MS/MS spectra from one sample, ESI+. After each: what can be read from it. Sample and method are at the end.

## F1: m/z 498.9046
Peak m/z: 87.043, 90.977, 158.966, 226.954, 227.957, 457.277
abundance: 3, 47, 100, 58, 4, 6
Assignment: Likely salt cluster ion: C7H3O10F6Na6+. RT = 11.9 min

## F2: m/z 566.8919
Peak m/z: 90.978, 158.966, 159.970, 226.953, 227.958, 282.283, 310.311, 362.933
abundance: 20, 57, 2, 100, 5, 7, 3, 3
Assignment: Likely inorganic or metal-containing ion. RT = 11.8 min

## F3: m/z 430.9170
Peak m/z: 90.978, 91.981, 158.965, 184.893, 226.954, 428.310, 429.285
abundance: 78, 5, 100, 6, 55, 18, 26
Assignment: Likely salt cluster ion: C6H6O12Na7+. RT = 12.0 min

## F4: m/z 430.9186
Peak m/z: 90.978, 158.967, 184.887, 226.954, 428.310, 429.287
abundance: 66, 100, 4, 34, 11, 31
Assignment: Likely salt cluster ion: C6H6O12Na7+. RT = 11.5 min

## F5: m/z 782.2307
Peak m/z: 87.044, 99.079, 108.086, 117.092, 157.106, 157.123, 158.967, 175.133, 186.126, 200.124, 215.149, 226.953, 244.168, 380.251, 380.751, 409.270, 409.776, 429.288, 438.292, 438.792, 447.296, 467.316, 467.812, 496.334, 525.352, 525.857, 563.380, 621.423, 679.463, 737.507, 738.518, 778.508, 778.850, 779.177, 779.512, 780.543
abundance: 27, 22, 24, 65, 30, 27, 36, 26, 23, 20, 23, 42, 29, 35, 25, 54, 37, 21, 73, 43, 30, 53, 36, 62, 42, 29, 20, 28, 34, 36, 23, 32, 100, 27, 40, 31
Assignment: Fragments with one fitting formula: 117.092 C6H13O2+, 87.044 C4H7O2+. RT = 12.0 min

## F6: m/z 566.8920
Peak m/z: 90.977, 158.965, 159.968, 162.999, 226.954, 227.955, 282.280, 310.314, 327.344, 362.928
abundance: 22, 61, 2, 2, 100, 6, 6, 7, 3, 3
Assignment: Likely inorganic or metal-containing ion. RT = 11.8 min

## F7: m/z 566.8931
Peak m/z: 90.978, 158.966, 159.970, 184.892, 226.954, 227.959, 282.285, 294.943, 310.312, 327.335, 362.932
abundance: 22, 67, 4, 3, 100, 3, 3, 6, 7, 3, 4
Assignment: Likely inorganic or metal-containing ion. RT = 11.6 min

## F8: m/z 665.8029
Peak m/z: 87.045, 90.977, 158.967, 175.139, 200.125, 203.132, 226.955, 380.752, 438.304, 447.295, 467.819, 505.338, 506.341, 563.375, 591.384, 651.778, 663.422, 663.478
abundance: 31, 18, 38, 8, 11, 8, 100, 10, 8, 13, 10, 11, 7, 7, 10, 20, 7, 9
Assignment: Likely inorganic or metal-containing ion. A better scan would help confirm this. RT = 11.3 min

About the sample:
Organism: Mus musculus
Acquired on: maXis
Study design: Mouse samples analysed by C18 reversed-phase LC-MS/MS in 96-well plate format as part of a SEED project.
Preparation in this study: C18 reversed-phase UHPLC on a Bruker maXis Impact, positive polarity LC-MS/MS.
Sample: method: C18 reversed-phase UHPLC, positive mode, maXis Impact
Project: SEED - select analysis files
Keywords: SEED
